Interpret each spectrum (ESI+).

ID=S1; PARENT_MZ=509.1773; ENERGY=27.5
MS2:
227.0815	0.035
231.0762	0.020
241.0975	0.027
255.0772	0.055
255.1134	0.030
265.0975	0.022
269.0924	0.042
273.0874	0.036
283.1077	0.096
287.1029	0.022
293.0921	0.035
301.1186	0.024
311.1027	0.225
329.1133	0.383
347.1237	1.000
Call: Likely formula C23H28N2O11 ([M+H]+, ion C23H29N2O11+).
Peak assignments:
- 255.0772: C14H11N2O3+
- 269.0924: C15H13N2O3+
- 283.1077: C16H15N2O3+
- 311.1027: C17H15N2O4+
- 329.1133: C17H17N2O5+
- 347.1237: C17H19N2O6+

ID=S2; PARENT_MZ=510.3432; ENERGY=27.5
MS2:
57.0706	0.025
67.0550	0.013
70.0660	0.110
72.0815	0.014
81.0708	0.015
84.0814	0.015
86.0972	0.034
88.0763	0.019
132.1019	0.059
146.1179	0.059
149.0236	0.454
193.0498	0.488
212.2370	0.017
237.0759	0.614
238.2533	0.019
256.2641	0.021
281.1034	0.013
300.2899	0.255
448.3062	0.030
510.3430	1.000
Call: Tentative composition C28H48NO7+.
Candidates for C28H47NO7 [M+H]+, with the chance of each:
- CCCCCCCCCCCCN(CCOCCO)CCOC(=O)c1ccc(C(=O)OCCO)cc1 (in silico), p=0.17
- something else, p=0.83
Peak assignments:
- 57.0706: C4H9+
- 70.0660: C4H8N+
- 86.0972: C5H12N+
- 132.1019: C6H14NO2+
- 146.1179: C7H16NO2+
- 149.0236: C8H5O3+
- 193.0498: C10H9O4+
- 237.0759: C12H13O5+
- 300.2899: C18H38NO2+
- 448.3062: C26H42NO5+ (C2H6O2 lost)
- 510.3430: precursor

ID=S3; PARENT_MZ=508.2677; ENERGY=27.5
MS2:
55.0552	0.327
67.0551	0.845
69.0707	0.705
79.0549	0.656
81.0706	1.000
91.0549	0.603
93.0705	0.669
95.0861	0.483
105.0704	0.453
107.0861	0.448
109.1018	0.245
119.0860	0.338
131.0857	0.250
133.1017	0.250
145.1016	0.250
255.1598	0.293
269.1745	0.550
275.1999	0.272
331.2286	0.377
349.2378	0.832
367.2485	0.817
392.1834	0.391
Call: Neutral losses: C2H8NO4P to 367.2485. Fragments with one fitting formula: 145.1016 C11H13+, 133.1017 C10H13+, 131.0857 C10H11+, 119.0860 C9H11+, 109.1018 C8H13+, 107.0861 C8H11+, 105.0704 C8H9+, 95.0861 C7H11+, 93.0705 C7H9+, 91.0549 C7H7+, 81.0706 C6H9+, 79.0549 C6H7+. Often a marker: 91.0549 (benzyl or tropylium); isomers are possible.

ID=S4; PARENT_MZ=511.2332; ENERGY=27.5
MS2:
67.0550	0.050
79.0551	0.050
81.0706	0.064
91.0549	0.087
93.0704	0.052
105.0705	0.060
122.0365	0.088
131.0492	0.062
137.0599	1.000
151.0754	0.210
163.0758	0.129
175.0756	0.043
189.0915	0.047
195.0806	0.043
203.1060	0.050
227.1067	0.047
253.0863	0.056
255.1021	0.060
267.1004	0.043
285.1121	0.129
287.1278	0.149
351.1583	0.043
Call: Tentative composition C29H35O8+.
Peak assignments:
- 67.0550: C5H7+
- 79.0551: C6H7+
- 81.0706: C6H9+
- 91.0549: C7H7+
- 93.0704: C7H9+
- 105.0705: C8H9+
- 131.0492: C9H7O+
- 137.0599: C8H9O2+
- 151.0754: C9H11O2+
- 163.0758: C10H11O2+
- 175.0756: C11H11O2+
- 189.0915: C12H13O2+
- 195.0806: C14H11O+
- 227.1067: C15H15O2+
- 253.0863: C16H13O3+
- 255.1021: C16H15O3+
- 285.1121: C17H17O4+
- 287.1278: C17H19O4+

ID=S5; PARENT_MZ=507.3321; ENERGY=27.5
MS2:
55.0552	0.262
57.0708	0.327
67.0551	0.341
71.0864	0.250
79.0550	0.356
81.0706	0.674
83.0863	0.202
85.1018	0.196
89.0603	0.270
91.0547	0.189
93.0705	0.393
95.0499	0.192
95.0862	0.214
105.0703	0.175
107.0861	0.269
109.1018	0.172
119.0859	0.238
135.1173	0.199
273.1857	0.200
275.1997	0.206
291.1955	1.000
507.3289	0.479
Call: Tentative composition C29H47O7+.
Peak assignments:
- 55.0552: C4H7+
- 57.0708: C4H9+
- 67.0551: C5H7+
- 71.0864: C5H11+
- 79.0550: C6H7+
- 81.0706: C6H9+
- 83.0863: C6H11+
- 85.1018: C6H13+
- 91.0547: C7H7+
- 93.0705: C7H9+
- 95.0499: C6H7O+
- 95.0862: C7H11+
- 105.0703: C8H9+
- 107.0861: C8H11+
- 109.1018: C8H13+
- 119.0859: C9H11+
- 135.1173: C10H15+
- 273.1857: C18H25O2+
- 291.1955: C18H27O3+
- 507.3289: precursor

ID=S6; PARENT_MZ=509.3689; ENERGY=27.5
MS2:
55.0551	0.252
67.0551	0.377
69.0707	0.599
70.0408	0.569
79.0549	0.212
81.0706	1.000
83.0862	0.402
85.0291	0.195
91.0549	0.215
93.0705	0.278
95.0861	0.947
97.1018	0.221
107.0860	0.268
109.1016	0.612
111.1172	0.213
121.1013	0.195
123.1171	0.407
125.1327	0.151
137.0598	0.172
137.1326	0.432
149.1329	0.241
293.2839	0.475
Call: Tentative composition C26H53O9+.
Peak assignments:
- 55.0551: C4H7+
- 67.0551: C5H7+
- 69.0707: C5H9+
- 79.0549: C6H7+
- 81.0706: C6H9+
- 83.0862: C6H11+
- 85.0291: C4H5O2+
- 91.0549: C7H7+
- 93.0705: C7H9+
- 95.0861: C7H11+
- 97.1018: C7H13+
- 107.0860: C8H11+
- 109.1016: C8H13+
- 111.1172: C8H15+
- 121.1013: C9H13+
- 123.1171: C9H15+
- 125.1327: C9H17+
- 137.0598: C8H9O2+
- 137.1326: C10H17+
- 149.1329: C11H17+

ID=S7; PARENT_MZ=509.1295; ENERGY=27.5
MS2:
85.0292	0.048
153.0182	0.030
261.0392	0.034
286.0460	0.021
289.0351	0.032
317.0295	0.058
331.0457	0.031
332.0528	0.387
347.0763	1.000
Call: [M+H]+ of C23H24O13; a weak lead is COc1cc(-c2oc3c(OC)c(OC4OC(CO)C(O)C(O)C4O)cc(O)c3c(=O)c2O)ccc1O or something close to it.
Peak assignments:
- 85.0292: C4H5O2+
- 317.0295: C15H9O8+
- 332.0528: C16H12O8+•
- 347.0763: C17H15O8+

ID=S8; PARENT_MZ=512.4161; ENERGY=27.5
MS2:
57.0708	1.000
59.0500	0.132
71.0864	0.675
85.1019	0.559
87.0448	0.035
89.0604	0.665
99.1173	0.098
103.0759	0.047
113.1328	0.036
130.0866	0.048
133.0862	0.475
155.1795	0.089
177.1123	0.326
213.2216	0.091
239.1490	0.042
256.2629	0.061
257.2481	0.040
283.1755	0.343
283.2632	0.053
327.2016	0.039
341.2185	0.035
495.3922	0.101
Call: [M+NH4]+ of C26H54O8; a weak lead is Dodecylheptaglycol, CCCCCCCCCCCCOCCOCCOCCOCCOCCOCCOCCO or something close to it.
Candidates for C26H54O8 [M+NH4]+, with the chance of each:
- Dodecylheptaglycol, CCCCCCCCCCCCOCCOCCOCCOCCOCCOCCOCCO, p=0.51
- something else, p=0.49
Peak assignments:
- 57.0708: C4H9+
- 59.0500: C3H7O+
- 71.0864: C5H11+
- 85.1019: C6H13+
- 89.0604: C4H9O2+
- 99.1173: C7H15+
- 103.0759: C5H11O2+
- 133.0862: C6H13O3+
- 155.1795: C11H23+
- 177.1123: C8H17O4+
- 213.2216: C14H29O+
- 239.1490: C10H23O6+
- 257.2481: C16H33O2+
- 283.1755: C12H27O7+

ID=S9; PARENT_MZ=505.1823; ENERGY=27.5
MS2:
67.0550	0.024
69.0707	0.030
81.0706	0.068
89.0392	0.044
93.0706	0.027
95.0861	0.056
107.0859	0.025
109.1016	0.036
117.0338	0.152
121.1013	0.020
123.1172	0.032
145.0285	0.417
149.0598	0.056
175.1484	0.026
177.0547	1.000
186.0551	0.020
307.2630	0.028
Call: Fragments with one fitting formula: 95.0861 C7H11+, 81.0706 C6H9+.

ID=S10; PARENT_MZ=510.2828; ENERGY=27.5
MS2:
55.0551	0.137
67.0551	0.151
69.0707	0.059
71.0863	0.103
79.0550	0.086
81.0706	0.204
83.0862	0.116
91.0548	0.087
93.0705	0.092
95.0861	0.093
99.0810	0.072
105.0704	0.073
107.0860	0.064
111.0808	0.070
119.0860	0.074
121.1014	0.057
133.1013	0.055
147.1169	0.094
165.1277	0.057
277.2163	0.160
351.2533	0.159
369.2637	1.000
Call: Neutral losses: C2H8NO4P to 369.2637. Fragments with one fitting formula: 165.1277 C11H17O+, 147.1169 C11H15+, 133.1013 C10H13+, 121.1014 C9H13+, 119.0860 C9H11+, 111.0808 C7H11O+, 107.0860 C8H11+, 105.0704 C8H9+, 99.0810 C6H11O+, 95.0861 C7H11+, 93.0705 C7H9+, 91.0548 C7H7+, 83.0862 C6H11+, 81.0706 C6H9+, 79.0550 C6H7+. Formula candidates: C23H45NO9P+ 0.33; C28H41NNaO6+ 0.12. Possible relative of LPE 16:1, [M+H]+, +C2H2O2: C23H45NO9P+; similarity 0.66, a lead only.

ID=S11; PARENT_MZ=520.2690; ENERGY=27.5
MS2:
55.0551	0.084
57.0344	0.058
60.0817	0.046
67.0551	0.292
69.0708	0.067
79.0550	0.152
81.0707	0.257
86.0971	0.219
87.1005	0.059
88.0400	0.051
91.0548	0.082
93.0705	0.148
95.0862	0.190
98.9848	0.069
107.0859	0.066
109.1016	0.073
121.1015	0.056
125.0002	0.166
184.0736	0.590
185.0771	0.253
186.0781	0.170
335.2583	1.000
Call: A weak lead: LPS 18:3, C24H42NO9P, [M+H]+.
Peak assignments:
- 55.0551: C4H7+
- 57.0344: C3H5O+
- 60.0817: C3H10N+
- 67.0551: C5H7+
- 69.0708: C5H9+
- 79.0550: C6H7+
- 81.0707: C6H9+
- 86.0971: C5H12N+
- 88.0400: C3H6NO2+
- 91.0548: C7H7+
- 93.0705: C7H9+
- 95.0862: C7H11+
- 98.9848: H4O4P+
- 107.0859: C8H11+
- 109.1016: C8H13+
- 121.1015: C9H13+
- 125.0002: C2H6O4P+
- 184.0736: C5H15NO4P+
- 335.2583: C21H35O3+

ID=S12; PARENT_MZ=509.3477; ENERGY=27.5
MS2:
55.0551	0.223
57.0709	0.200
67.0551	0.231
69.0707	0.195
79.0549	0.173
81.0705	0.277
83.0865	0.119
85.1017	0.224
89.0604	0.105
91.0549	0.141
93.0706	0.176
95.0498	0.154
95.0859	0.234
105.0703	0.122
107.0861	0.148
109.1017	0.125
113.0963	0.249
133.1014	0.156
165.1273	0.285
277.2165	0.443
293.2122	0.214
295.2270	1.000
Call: Tentative composition C29H49O7+.
Candidates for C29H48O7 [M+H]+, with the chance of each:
- CCCCCC1OC1CC1OC1CCCCCCCC(=O)OCC1(CO)CC(=CCC(C)C)C(=O)O1, p=0.15
- something else, p=0.85
Peak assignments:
- 55.0551: C4H7+
- 57.0709: C4H9+
- 67.0551: C5H7+
- 69.0707: C5H9+
- 79.0549: C6H7+
- 81.0705: C6H9+
- 83.0865: C6H11+
- 85.1017: C6H13+
- 91.0549: C7H7+
- 93.0706: C7H9+
- 95.0498: C6H7O+
- 95.0859: C7H11+
- 105.0703: C8H9+
- 107.0861: C8H11+
- 109.1017: C8H13+
- 113.0963: C7H13O+
- 133.1014: C10H13+
- 165.1273: C11H17O+
- 277.2165: C18H29O2+
- 293.2122: C18H29O3+
- 295.2270: C18H31O3+

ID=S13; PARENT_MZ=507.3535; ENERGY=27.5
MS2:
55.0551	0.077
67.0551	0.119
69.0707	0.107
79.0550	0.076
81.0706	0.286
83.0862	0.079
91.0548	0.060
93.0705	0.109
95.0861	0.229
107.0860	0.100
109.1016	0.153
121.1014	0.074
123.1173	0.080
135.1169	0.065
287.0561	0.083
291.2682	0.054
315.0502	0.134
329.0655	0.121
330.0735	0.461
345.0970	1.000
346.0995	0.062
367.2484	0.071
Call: Fragments with one fitting formula: 135.1169 C10H15+, 123.1173 C9H15+, 121.1014 C9H13+, 109.1016 C8H13+, 107.0860 C8H11+, 95.0861 C7H11+, 93.0705 C7H9+, 91.0548 C7H7+, 83.0862 C6H11+, 81.0706 C6H9+, 79.0550 C6H7+.

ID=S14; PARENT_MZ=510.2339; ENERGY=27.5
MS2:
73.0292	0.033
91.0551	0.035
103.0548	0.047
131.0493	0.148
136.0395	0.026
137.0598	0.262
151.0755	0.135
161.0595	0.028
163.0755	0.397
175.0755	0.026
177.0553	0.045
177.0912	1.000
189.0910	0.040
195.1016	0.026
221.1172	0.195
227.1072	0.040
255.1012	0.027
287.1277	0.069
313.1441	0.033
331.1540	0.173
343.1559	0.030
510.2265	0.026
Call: [M+NH4]+ of C25H32O10; a weak lead is COc1cc(C2Oc3c(OC)cc(CCCO)cc3C2COC2OCC(O)C(O)C2O)ccc1O or something close to it.
Candidates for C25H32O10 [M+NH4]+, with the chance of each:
- COc1cc(C2Oc3c(OC)cc(CCCO)cc3C2COC2OCC(O)C(O)C2O)ccc1O, p=0.37
- COc1cc(C2Oc3c(OC)cc(CCCO)cc3C2COC2OC(CO)C(O)C2O)ccc1O, p=0.03
- COc1cc(C2Oc3c(OC)cc(CCCOC4OCC(O)C(O)C4O)cc3C2CO)ccc1O (in silico), p=0.03
- something else, p=0.57
Peak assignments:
- 103.0548: C8H7+
- 131.0493: C9H7O+
- 137.0598: C8H9O2+
- 151.0755: C9H11O2+
- 163.0755: C10H11O2+
- 177.0553: C10H9O3+
- 177.0912: C11H13O2+
- 189.0910: C12H13O2+
- 221.1172: C13H17O3+
- 227.1072: C15H15O2+
- 287.1277: C17H19O4+
- 331.1540: C19H23O5+

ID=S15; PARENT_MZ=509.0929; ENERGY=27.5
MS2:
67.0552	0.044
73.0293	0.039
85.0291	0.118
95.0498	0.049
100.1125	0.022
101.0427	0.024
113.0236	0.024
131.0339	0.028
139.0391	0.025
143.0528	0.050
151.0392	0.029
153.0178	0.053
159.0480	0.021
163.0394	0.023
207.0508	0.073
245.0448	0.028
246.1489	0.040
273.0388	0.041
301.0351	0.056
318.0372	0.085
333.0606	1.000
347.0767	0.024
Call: [M+H]+ of C22H20O14; a weak lead is COc1c(O)cc(-c2oc3cc(O)cc(O)c3c(=O)c2OC2OC(C(=O)O)C(O)C(O)C2O)cc1O or something close to it.
Peak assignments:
- 67.0552: C5H7+
- 85.0291: C4H5O2+
- 95.0498: C6H7O+
- 153.0178: C7H5O4+
- 207.0508: C7H11O7+
- 301.0351: C15H9O7+
- 333.0606: C16H13O8+

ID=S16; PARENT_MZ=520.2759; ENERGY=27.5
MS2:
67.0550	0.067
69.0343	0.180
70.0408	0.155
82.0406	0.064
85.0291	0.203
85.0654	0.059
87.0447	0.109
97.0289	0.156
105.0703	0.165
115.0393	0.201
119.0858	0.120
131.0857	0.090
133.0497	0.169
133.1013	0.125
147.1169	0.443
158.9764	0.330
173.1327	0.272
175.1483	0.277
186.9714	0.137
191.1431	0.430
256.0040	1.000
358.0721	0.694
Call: Likely formula C24H38O11 ([M+NH4]+, ion C24H42NO11+).
Candidates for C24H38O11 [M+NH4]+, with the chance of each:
- CC(=O)C=CC1=C(C)C(OC2OC(COC3OCC(O)C(O)C3O)C(O)C(O)C2O)CCC1(C)C, p=0.22
- CC(=O)C=CC1=C(C)CC(OC2OC(COC3OCC(O)(CO)C3O)C(O)C(O)C2O)CC1(C)C, p=0.13
- CC(=O)C=CC1=C(C)C(OC2OC(COC3OC(CO)C(O)C3O)C(O)C(O)C2O)CCC1(C)C, p=0.09
- CC1=C(C=CC(C)OC2OC(COC3OCC(O)C(O)C3O)C(O)C(O)C2O)C(C)(C)CC(=O)C1, p=0.08
- CC1=C(C=CC(C)OC2OC(COC3OCC(O)C(O)C3O)C(O)C(O)C2O)C(C)(C)CCC1=O, p=0.03
- something else, p=0.45
Peak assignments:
- 67.0550: C5H7+
- 69.0343: C4H5O+
- 85.0291: C4H5O2+
- 85.0654: C5H9O+
- 87.0447: C4H7O2+
- 97.0289: C5H5O2+
- 105.0703: C8H9+
- 115.0393: C5H7O3+
- 119.0858: C9H11+
- 131.0857: C10H11+
- 133.0497: C5H9O4+
- 133.1013: C10H13+
- 147.1169: C11H15+
- 173.1327: C13H17+
- 175.1483: C13H19+
- 191.1431: C13H19O+

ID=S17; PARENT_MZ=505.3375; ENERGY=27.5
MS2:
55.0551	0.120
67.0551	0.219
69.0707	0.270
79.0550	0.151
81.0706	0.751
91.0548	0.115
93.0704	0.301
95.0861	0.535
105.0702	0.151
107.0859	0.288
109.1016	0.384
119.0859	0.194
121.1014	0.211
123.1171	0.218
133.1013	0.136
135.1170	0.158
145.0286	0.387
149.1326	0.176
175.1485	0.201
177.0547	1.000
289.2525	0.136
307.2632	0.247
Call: Fragments with one fitting formula: 149.1326 C11H17+, 135.1170 C10H15+, 133.1013 C10H13+, 123.1171 C9H15+, 121.1014 C9H13+, 119.0859 C9H11+, 109.1016 C8H13+, 107.0859 C8H11+, 105.0702 C8H9+, 95.0861 C7H11+, 93.0704 C7H9+, 91.0548 C7H7+, 81.0706 C6H9+.

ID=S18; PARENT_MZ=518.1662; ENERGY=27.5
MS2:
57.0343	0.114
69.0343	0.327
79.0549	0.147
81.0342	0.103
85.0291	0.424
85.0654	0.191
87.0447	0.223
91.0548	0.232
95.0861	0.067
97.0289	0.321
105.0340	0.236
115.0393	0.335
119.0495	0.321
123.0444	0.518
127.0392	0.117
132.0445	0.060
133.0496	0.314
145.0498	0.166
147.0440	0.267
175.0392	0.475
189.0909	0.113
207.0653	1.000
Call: Tentative composition C25H28NO11+.
Peak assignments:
- 57.0343: C3H5O+
- 69.0343: C4H5O+
- 79.0549: C6H7+
- 81.0342: C5H5O+
- 85.0291: C4H5O2+
- 85.0654: C5H9O+
- 87.0447: C4H7O2+
- 91.0548: C7H7+
- 95.0861: C7H11+
- 97.0289: C5H5O2+
- 105.0340: C7H5O+
- 115.0393: C5H7O3+
- 119.0495: C8H7O+
- 123.0444: C7H7O2+
- 127.0392: C6H7O3+
- 132.0445: C8H6NO+
- 133.0496: C5H9O4+
- 145.0498: C6H9O4+
- 147.0440: C9H7O2+
- 175.0392: C10H7O3+
- 189.0909: C12H13O2+
- 207.0653: C11H11O4+

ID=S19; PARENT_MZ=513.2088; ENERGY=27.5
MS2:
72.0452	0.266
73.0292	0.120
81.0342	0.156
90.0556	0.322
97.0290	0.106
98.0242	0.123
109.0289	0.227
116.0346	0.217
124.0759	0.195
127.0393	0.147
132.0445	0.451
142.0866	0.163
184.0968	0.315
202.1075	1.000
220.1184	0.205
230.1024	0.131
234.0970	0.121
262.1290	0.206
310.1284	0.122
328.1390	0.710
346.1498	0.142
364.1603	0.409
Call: Formula candidates: C23H33N2O11+ 0.54. If right, neutral C23H32N2O11, [M+H]+. If C23H33N2O11+: assigned ions: 364.1603 C15H26NO9+, 346.1498 C15H24NO8+, 328.1390 C15H22NO7+, 310.1284 C15H20NO6+, 262.1290 C11H20NO6+, 234.0970 C9H16NO6+, 230.1024 C10H16NO5+, 220.1184 C9H18NO5+, 202.1075 C9H16NO4+, 184.0968 C9H14NO3+, 142.0866 C7H12NO2+, 132.0445 C8H6NO+, 127.0393 C6H7O3+, 124.0759 C7H10NO+, 116.0346 C4H6NO3+, 109.0289 C6H5O2+, 98.0242 C4H4NO2+, 97.0290 C5H5O2+, 90.0556 C3H8NO2+, 81.0342 C5H5O+, 73.0292 C3H5O2+, 72.0452 C3H6NO+.

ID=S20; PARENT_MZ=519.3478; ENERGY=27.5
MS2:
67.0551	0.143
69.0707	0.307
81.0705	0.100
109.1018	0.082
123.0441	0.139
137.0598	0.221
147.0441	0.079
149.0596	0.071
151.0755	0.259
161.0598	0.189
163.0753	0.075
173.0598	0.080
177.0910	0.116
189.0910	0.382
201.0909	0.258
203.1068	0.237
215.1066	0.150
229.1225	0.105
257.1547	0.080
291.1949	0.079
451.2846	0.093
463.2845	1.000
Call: Tentative composition C34H47O4+.
Peak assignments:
- 67.0551: C5H7+
- 69.0707: C5H9+
- 81.0705: C6H9+
- 109.1018: C8H13+
- 123.0441: C7H7O2+
- 137.0598: C8H9O2+
- 147.0441: C9H7O2+
- 149.0596: C9H9O2+
- 151.0755: C9H11O2+
- 161.0598: C10H9O2+
- 163.0753: C10H11O2+
- 173.0598: C11H9O2+
- 177.0910: C11H13O2+
- 189.0910: C12H13O2+
- 201.0909: C13H13O2+
- 203.1068: C13H15O2+
- 215.1066: C14H15O2+
- 229.1225: C15H17O2+
- 257.1547: C17H21O2+
- 451.2846: C29H39O4+ (C5H8 lost)
- 463.2845: C30H39O4+ (C4H8 lost)

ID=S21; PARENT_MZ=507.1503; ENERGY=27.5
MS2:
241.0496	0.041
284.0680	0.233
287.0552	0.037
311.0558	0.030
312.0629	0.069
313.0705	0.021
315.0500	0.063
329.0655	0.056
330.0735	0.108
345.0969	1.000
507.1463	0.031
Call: [M+H]+ of C24H26O12; a weak lead is COc1cc(OC)c2c(=O)c(OC)c(-c3ccc(O)c(OC4OC(CO)C(O)C(O)C4O)c3)oc2c1 or something close to it. Class: Flavonoids.
Peak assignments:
- 241.0496: C14H9O4+
- 284.0680: C16H12O5+•
- 315.0500: C16H11O7+
- 329.0655: C17H13O7+
- 330.0735: C17H14O7+•
- 345.0969: C18H17O7+
- 507.1463: precursor

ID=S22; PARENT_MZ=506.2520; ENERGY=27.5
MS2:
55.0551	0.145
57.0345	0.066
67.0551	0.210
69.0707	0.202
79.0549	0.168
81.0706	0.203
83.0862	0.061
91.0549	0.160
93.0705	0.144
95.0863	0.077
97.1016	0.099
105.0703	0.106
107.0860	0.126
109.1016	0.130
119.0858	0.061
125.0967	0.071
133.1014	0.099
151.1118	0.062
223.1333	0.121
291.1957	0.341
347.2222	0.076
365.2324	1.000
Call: Neutral losses: C2H8NO4P to 365.2324. Formula candidates: C23H41NO9P+ 0.74; C28H37NNaO6+ 0.13. If right, neutral C23H40NO9P, [M+H]+. If C23H41NO9P+: peaks explained: 365.2324 C21H33O5+, 347.2222 C21H31O4+, 291.1957 C18H27O3+, 223.1333 C13H19O3+, 151.1118 C10H15O+, 133.1014 C10H13+, 125.0967 C8H13O+, 119.0858 C9H11+, 109.1016 C8H13+, 107.0860 C8H11+, 105.0703 C8H9+, 97.1016 C7H13+, 95.0863 C7H11+, 93.0705 C7H9+, 91.0549 C7H7+, 83.0862 C6H11+, 81.0706 C6H9+, 79.0549 C6H7+, 69.0707 C5H9+, 67.0551 C5H7+, 57.0345 C3H5O+, 55.0551 C4H7+.

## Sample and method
Organism listed for the study: Macadamia ternifolia
Acquired on: Q Exactive
Dataset: Reference metabolome of Macadamia ternifolia, several tissues, redundant spectra removed
